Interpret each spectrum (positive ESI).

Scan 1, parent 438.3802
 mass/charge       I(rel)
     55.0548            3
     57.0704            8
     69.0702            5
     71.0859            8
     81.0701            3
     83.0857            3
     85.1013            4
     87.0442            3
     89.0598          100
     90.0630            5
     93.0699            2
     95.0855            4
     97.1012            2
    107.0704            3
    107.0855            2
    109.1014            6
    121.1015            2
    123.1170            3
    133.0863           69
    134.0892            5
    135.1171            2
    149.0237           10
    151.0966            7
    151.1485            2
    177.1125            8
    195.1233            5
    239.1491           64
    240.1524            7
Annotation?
Likely formula C23H48O6 ([M+NH4]+, ion C23H52NO6+). Likely class: Organooxygen compounds. Estimated probability 0.88. RT 396 s.
Peak assignments: 57.0704 = C4H9+ | 69.0702 = C5H9+ | 71.0859 = C5H11+ | 85.1013 = C6H13+ | 95.0855 = C7H11+ | 109.1014 = C8H13+ | 151.0966 = C6H15O4+ | 195.1233 = C8H19O5+ | 239.1491 = C10H23O6+
Possible structures for C23H48O6 [M+NH4]+ (probability): 13% 2-[2-[2-[2-(2-tridecoxyethoxy)ethoxy]ethoxy]ethoxy]ethanol, CCCCCCCCCCCCCOCCOCCOCCOCCOCCO | 8% CCCCCCCCCCCC(C)OCCOCCOCCOCCOCCO (in silico) | 3% CCCCCCCC(CCCCC)OCCOCCOCCOCCOCCO | 76% not listed

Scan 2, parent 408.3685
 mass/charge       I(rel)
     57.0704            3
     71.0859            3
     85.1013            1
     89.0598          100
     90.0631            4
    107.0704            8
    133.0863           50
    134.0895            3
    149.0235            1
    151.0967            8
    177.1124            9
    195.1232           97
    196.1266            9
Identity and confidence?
[M+NH4]+ of C22H46O5; a weak lead is 2-[2-[2-(2-tetradecoxyethoxy)ethoxy]ethoxy]ethanol, CCCCCCCCCCCCCCOCCOCCOCCOCCO or something close to it. Likely class: Organooxygen compounds. Estimated probability 0.64. RT 396 s.
Peak assignments: 107.0704 = C4H11O3+ | 151.0967 = C6H15O4+ | 195.1232 = C8H19O5+
Possible structures for C22H46O5 [M+NH4]+ (probability): 64% 2-[2-[2-(2-tetradecoxyethoxy)ethoxy]ethoxy]ethanol, CCCCCCCCCCCCCCOCCOCCOCCOCCO | 36% not listed

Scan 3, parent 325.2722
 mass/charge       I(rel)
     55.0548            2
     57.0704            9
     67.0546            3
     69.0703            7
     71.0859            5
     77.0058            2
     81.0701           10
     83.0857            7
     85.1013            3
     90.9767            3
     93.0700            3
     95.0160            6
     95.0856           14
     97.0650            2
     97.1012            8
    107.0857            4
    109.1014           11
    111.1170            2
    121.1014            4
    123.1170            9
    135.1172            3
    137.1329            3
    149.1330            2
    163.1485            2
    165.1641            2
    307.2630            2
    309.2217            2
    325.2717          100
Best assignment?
Losses from the precursor: H2O to 307.2630. Fragments with one fitting formula: 165.1641 C12H21+, 163.1485 C12H19+, 149.1330 C11H17+, 137.1329 C10H17+, 135.1172 C10H15+, 123.1170 C9H15+, 111.1170 C8H15+, 109.1014 C8H13+, 107.0857 C8H11+, 97.1012 C7H13+, 97.0650 C6H9O+, 95.0856 C7H11+, 93.0700 C7H9+, 85.1013 C6H13+, 83.0857 C6H11+, 81.0701 C6H9+, 71.0859 C5H11+, 69.0703 C5H9+, 67.0546 C5H7+, 57.0704 C4H9+, 55.0548 C4H7+. RT 398 s.

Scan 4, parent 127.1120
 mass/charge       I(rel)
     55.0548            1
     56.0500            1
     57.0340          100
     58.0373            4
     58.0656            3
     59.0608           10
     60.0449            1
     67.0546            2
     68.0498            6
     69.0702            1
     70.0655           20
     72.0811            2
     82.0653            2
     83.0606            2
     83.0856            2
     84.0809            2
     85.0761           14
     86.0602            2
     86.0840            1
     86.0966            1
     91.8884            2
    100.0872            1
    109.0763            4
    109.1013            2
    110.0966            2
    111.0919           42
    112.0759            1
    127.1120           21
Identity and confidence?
Fragments with one fitting formula: 111.0919 C6H11N2+, 85.0761 C4H9N2+, 70.0655 C4H8N+, 68.0498 C4H6N+, 59.0608 C2H7N2+, 57.0340 C3H5O+. Often a marker: 70.0655 (proline immonium); isomers are possible. RT 401 s.

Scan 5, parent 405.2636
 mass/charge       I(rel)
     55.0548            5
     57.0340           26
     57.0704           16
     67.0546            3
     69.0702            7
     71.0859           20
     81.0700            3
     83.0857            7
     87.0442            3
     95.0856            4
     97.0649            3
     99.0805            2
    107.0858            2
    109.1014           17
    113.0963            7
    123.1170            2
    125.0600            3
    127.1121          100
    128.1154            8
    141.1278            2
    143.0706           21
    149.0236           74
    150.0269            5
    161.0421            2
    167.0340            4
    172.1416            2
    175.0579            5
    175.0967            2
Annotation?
Likely formula C24H36O5 ([M+H]+, ion C24H37O5+). Likely class: Benzene and substituted derivatives. Estimated probability 0.83. RT 402 s.
Peak assignments: 55.0548 = C4H7+ | 57.0340 = C3H5O+ | 57.0704 = C4H9+ | 69.0702 = C5H9+ | 71.0859 = C5H11+ | 83.0857 = C6H11+ | 109.1014 = C8H13+ | 113.0963 = C7H13O+ | 127.1121 = C8H15O+ | 143.0706 = C7H11O3+ | 149.0236 = C8H5O3+

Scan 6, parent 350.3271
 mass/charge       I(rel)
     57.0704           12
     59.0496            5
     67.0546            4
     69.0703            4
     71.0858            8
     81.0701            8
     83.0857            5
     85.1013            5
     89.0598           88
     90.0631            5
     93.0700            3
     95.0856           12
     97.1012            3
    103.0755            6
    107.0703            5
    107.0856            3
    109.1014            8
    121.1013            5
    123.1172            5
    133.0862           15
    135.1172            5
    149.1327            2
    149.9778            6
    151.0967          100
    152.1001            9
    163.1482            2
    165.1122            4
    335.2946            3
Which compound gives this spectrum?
[M+NH4]+ of C19H40O4; a weak lead is 2-[2-(2-tridecoxyethoxy)ethoxy]ethanol, CCCCCCCCCCCCCOCCOCCOCCO or something close to it. Estimated probability 0.51. RT 402 s.
Peak assignments: 57.0704 = C4H9+ | 59.0496 = C3H7O+ | 67.0546 = C5H7+ | 69.0703 = C5H9+ | 71.0858 = C5H11+ | 81.0701 = C6H9+ | 83.0857 = C6H11+ | 85.1013 = C6H13+ | 95.0856 = C7H11+ | 103.0755 = C5H11O2+ | 107.0703 = C4H11O3+ | 109.1014 = C8H13+ | 123.1172 = C9H15+ | 135.1172 = C10H15+ | 151.0967 = C6H15O4+
Possible structures for C19H40O4 [M+NH4]+ (probability): 38% 2-[2-(2-tridecoxyethoxy)ethoxy]ethanol, CCCCCCCCCCCCCOCCOCCOCCO | 5% 2-[2-(2-tridecan-2-yloxyethoxy)ethoxy]ethanol, CCCCCCCCCCCC(C)OCCOCCOCCO | 4% 2-[2-[2-(11-methyldodecoxy)ethoxy]ethoxy]ethanol, CC(C)CCCCCCCCCCOCCOCCOCCO | 53% not listed

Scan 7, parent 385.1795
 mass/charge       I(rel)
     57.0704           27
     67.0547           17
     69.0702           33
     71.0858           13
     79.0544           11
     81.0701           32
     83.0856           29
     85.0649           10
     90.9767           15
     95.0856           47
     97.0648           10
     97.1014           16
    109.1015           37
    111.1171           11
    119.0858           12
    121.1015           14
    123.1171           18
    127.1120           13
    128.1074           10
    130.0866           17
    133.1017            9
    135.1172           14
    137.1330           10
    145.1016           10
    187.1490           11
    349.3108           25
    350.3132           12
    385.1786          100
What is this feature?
Ion formula probably C21H30KO4+. Estimated probability 0.74. RT 402 s.
Peak assignments: 57.0704 = C4H9+ | 67.0547 = C5H7+ | 69.0702 = C5H9+ | 71.0858 = C5H11+ | 79.0544 = C6H7+ | 81.0701 = C6H9+ | 83.0856 = C6H11+ | 85.0649 = C5H9O+ | 95.0856 = C7H11+ | 97.0648 = C6H9O+ | 97.1014 = C7H13+ | 109.1015 = C8H13+ | 111.1171 = C8H15+ | 119.0858 = C9H11+ | 123.1171 = C9H15+ | 127.1120 = C8H15O+ | 133.1017 = C10H13+ | 135.1172 = C10H15+ | 137.1330 = C10H17+ | 145.1016 = C11H13+ | 187.1490 = C14H19+ | 385.1786 = C21H30KO4+ precursor

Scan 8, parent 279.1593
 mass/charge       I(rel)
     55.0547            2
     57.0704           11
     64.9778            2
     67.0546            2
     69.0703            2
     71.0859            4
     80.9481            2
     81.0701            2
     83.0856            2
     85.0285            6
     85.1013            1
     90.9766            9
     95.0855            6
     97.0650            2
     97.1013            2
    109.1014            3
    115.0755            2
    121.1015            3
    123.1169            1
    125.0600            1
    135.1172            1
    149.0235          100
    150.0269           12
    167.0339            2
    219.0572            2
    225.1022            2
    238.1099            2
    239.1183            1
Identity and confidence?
Likely formula C16H22O4 ([M+H]+, ion C16H23O4+). Likely class: Benzene and substituted derivatives. Estimated probability 0.96. RT 404 s.
Peak assignments: 57.0704 = C4H9+ | 85.0285 = C4H5O2+ | 95.0855 = C7H11+ | 149.0235 = C8H5O3+
Possible structures for C16H22O4 [M+H]+ (probability): 30% Dibutyl phthalate, CCCCOC(=O)c1ccccc1C(=O)OCCCC | 8% Diisobutyl phthalate, CC(C)COC(=O)c1ccccc1C(=O)OCC(C)C | 62% not listed

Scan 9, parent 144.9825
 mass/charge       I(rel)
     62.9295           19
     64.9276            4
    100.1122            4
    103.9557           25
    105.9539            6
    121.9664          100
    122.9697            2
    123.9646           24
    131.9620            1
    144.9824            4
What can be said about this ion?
Reads as inorganic or metal-containing ion. Estimated probability 0.80. RT 404 s.

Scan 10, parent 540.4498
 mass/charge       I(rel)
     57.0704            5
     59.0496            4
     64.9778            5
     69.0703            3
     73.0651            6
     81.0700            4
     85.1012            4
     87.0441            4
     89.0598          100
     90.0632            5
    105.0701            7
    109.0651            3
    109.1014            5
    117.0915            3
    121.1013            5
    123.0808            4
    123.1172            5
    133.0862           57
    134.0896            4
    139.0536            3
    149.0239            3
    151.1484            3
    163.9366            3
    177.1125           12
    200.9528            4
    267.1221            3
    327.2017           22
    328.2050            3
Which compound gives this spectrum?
[M+NH4]+ of C28H58O8; a weak lead is CCCCCCCCCCCCCCOCCOCCOCCOCCOCCOCCOCCO or something close to it. Likely class: Organooxygen compounds. Estimated probability 0.57. RT 405 s.
Peak assignments: 57.0704 = C4H9+ | 59.0496 = C3H7O+ | 73.0651 = C4H9O+ | 87.0441 = C4H7O2+ | 105.0701 = C8H9+ | 109.1014 = C8H13+ | 123.0808 = C8H11O+ | 123.1172 = C9H15+ | 327.2017 = C14H31O8+
Possible structures for C28H58O8 [M+NH4]+ (probability): 57% CCCCCCCCCCCCCCOCCOCCOCCOCCOCCOCCOCCO | 43% not listed

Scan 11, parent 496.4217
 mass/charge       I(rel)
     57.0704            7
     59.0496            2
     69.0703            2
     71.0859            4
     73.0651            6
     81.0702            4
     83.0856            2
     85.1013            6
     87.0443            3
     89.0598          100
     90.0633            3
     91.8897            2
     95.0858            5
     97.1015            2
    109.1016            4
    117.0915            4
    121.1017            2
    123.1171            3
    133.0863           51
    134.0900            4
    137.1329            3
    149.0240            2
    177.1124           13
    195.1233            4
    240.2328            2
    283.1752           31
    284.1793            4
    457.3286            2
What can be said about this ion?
Likely formula C26H54O7 ([M+NH4]+, ion C26H58NO7+). Estimated probability 0.87. RT 405 s.
Peak assignments: 57.0704 = C4H9+ | 71.0859 = C5H11+ | 73.0651 = C4H9O+ | 81.0702 = C6H9+ | 85.1013 = C6H13+ | 95.0858 = C7H11+ | 109.1016 = C8H13+ | 117.0915 = C6H13O2+ | 283.1752 = C12H27O7+
Possible structures for C26H54O7 [M+NH4]+ (probability): 30% 3,6,9,12,15,18-Hexaoxadotriacontan-1-ol, CCCCCCCCCCCCCCOCCOCCOCCOCCOCCOCCO | 7% CCCCCCCCCCCCC(C)OCCOCCOCCOCCOCCOCCO (in silico) | 63% not listed

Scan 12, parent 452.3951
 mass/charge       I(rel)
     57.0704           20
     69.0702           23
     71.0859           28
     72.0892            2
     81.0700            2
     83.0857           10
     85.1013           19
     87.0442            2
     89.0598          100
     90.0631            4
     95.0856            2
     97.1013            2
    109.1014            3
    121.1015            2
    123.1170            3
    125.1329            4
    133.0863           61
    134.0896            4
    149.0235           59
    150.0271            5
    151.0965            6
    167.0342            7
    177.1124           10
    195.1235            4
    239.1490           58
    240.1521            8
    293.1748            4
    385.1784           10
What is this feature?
[M+NH4]+ of C24H50O6; a weak lead is CCCCCCCCCCCCCCOCCOCCOCCOCCOCCO or something close to it. Likely class: Organooxygen compounds. Estimated probability 0.52. RT 406 s.
Peak assignments: 57.0704 = C4H9+ | 69.0702 = C5H9+ | 71.0859 = C5H11+ | 83.0857 = C6H11+ | 85.1013 = C6H13+ | 125.1329 = C9H17+ | 151.0965 = C6H15O4+ | 195.1235 = C8H19O5+ | 239.1490 = C10H23O6+
Possible structures for C24H50O6 [M+NH4]+ (probability): 32% CCCCCCCCCCCCCCOCCOCCOCCOCCOCCO | 68% not listed

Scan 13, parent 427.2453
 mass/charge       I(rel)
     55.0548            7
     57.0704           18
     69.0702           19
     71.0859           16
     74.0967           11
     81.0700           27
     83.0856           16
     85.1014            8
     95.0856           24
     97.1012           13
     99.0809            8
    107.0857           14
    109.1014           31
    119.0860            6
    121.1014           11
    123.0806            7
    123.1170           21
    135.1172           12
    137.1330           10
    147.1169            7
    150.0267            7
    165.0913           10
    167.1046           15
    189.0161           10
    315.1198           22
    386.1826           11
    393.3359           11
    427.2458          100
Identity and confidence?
Ion formula probably C24H36NaO5+. Estimated probability 0.56. RT 407 s.
Peak assignments: 55.0548 = C4H7+ | 57.0704 = C4H9+ | 69.0702 = C5H9+ | 71.0859 = C5H11+ | 81.0700 = C6H9+ | 83.0856 = C6H11+ | 85.1014 = C6H13+ | 95.0856 = C7H11+ | 97.1012 = C7H13+ | 99.0809 = C6H11O+ | 107.0857 = C8H11+ | 109.1014 = C8H13+ | 119.0860 = C9H11+ | 123.0806 = C8H11O+ | 123.1170 = C9H15+ | 135.1172 = C10H15+ | 137.1330 = C10H17+ | 147.1169 = C11H15+ | 165.0913 = C10H13O2+ | 167.1046 = C8H16NaO2+ | 189.0161 = C8H6NaO4+ | 315.1198 = C16H20NaO5+ | 427.2458 = C24H36NaO5+ precursor

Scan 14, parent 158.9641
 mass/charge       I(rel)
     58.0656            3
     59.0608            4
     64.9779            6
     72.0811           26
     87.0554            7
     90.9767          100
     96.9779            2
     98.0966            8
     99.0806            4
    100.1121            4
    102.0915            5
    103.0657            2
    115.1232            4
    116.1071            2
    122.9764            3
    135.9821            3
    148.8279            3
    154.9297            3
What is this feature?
Unassigned. RT 407 s.

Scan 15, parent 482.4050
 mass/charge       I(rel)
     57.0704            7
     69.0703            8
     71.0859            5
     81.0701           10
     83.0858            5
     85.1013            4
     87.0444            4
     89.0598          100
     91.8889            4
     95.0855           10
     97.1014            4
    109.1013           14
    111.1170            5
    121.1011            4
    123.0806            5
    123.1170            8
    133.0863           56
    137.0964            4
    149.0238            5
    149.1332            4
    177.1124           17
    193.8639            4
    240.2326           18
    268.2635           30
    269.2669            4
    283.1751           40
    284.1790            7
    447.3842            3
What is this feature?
Likely formula C25H52O7 ([M+NH4]+, ion C25H56NO7+). Estimated probability 0.81. RT 407 s.
Peak assignments: 57.0704 = C4H9+ | 69.0703 = C5H9+ | 71.0859 = C5H11+ | 81.0701 = C6H9+ | 83.0858 = C6H11+ | 95.0855 = C7H11+ | 97.1014 = C7H13+ | 109.1013 = C8H13+ | 111.1170 = C8H15+ | 123.0806 = C8H11O+ | 123.1170 = C9H15+ | 137.0964 = C9H13O+ | 149.1332 = C11H17+ | 240.2326 = C15H30NO+ | 283.1751 = C12H27O7+
Possible structures for C25H52O7 [M+NH4]+ (probability): 13% CCCCCCCCCCCCCOCCOCCOCCOCCOCCOCCO | 7% CCCCCCCCCCCC(C)OCCOCCOCCOCCOCCOCCO (in silico) | 80% not listed

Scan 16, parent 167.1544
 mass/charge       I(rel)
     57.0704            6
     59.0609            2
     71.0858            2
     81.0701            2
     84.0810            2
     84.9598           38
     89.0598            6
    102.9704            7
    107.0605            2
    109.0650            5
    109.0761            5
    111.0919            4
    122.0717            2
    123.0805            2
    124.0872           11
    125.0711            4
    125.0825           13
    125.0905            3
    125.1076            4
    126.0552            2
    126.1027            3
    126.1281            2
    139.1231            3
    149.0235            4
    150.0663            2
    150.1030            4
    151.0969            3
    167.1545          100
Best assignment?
Ion formula probably C10H19N2+. This spectrum alone may not be enough to confirm it. RT 408 s.

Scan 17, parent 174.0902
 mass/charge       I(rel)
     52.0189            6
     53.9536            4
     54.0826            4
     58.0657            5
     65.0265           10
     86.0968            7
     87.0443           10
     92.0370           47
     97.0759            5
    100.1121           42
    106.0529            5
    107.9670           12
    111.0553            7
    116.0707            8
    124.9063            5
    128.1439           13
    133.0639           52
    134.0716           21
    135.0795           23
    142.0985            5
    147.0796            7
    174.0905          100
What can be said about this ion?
Losses from the precursor: HCN to 147.0796. Fragments with one fitting formula: 134.0716 C7H8N3+, 100.1121 C6H14N+, 97.0759 C5H9N2+, 86.0968 C5H12N+, 58.0657 C3H8N+. RT 408 s.

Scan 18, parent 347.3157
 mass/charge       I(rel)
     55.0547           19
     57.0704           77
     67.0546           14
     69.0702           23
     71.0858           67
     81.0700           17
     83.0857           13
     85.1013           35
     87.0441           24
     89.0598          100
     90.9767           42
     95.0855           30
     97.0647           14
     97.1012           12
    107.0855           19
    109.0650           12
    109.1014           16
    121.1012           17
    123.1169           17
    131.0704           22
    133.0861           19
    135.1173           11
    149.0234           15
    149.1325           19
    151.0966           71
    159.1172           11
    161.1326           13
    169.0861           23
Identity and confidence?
Ion formula probably C20H43O4+. This ion alone may not settle the call. Estimated probability 0.86. RT 408 s.
Peak assignments: 55.0547 = C4H7+ | 57.0704 = C4H9+ | 67.0546 = C5H7+ | 69.0702 = C5H9+ | 71.0858 = C5H11+ | 81.0700 = C6H9+ | 83.0857 = C6H11+ | 85.1013 = C6H13+ | 87.0441 = C4H7O2+ | 95.0855 = C7H11+ | 97.0647 = C6H9O+ | 97.1012 = C7H13+ | 107.0855 = C8H11+ | 109.0650 = C7H9O+ | 109.1014 = C8H13+ | 123.1169 = C9H15+ | 131.0704 = C6H11O3+ | 135.1173 = C10H15+ | 149.1325 = C11H17+ | 151.0966 = C6H15O4+ | 161.1326 = C12H17+

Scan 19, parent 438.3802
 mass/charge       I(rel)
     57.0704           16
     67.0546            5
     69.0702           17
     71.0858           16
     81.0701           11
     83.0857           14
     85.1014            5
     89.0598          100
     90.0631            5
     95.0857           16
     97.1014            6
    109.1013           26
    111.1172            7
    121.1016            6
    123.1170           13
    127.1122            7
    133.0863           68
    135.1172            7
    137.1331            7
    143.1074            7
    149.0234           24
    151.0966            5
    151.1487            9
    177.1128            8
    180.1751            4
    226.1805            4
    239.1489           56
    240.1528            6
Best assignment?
Likely formula C23H48O6 ([M+NH4]+, ion C23H52NO6+). Likely class: Organooxygen compounds. This scan alone may not settle the call. Estimated probability 0.83. RT 409 s.
Peak assignments: 57.0704 = C4H9+ | 67.0546 = C5H7+ | 69.0702 = C5H9+ | 71.0858 = C5H11+ | 81.0701 = C6H9+ | 83.0857 = C6H11+ | 85.1014 = C6H13+ | 95.0857 = C7H11+ | 97.1014 = C7H13+ | 109.1013 = C8H13+ | 111.1172 = C8H15+ | 123.1170 = C9H15+ | 127.1122 = C8H15O+ | 135.1172 = C10H15+ | 137.1331 = C10H17+ | 143.1074 = C8H15O2+ | 151.0966 = C6H15O4+ | 151.1487 = C11H19+ | 226.1805 = C13H24NO2+ | 239.1489 = C10H23O6+
Possible structures for C23H48O6 [M+NH4]+ (probability): 17% 2-[2-[2-[2-(2-tridecoxyethoxy)ethoxy]ethoxy]ethoxy]ethanol, CCCCCCCCCCCCCOCCOCCOCCOCCOCCO | 4% CCCCCCCCCCCC(C)OCCOCCOCCOCCOCCO (in silico) | 79% not listed

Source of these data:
Mass spectrometer: Q Exactive
Run type: blank
Data set: Mono-Colonized GF Reporter Mice
